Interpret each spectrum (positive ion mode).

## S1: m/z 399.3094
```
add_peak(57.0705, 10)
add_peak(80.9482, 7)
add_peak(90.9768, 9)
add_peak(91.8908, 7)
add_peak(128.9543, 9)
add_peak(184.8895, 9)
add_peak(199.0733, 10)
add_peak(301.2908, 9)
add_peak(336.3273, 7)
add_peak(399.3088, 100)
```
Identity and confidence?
Ion formula C21H44NaO5+; adduct and structure open. This ion alone may not settle the call. Elutes at 7.3 min.

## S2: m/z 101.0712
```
add_peak(58.0657, 3)
add_peak(59.0609, 100) = C2H7N2+
add_peak(60.0449, 13) = C2H6NO+
add_peak(60.0643, 2)
add_peak(74.0968, 6)
add_peak(101.0712, 7) = precursor
```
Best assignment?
Likely formula C4H8N2O ([M+H]+, ion C4H9N2O+). Class: Carboxylic acids and derivatives. Confidence 0.82. Elutes at 7.3 min.
Possible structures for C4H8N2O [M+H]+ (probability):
  N-(1-aminoethylidene)acetamide, CC(=O)N=C(C)N 0.20
  N-(methyliminomethyl)acetamide, CN=CNC(C)=O 0.05
  something else 0.75

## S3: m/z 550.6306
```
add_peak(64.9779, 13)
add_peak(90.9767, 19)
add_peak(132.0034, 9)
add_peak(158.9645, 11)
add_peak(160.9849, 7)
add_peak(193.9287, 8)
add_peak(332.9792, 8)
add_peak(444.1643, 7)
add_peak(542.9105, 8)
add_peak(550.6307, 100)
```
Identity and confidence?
Likely inorganic or metal-containing ion. Confidence 0.65. Elutes at 7.3 min.

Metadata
Source: Rattus norvegicus
MS platform: Q Exactive
Run details: sex: male
Project: Nicotine Feeding Response Metabolomics
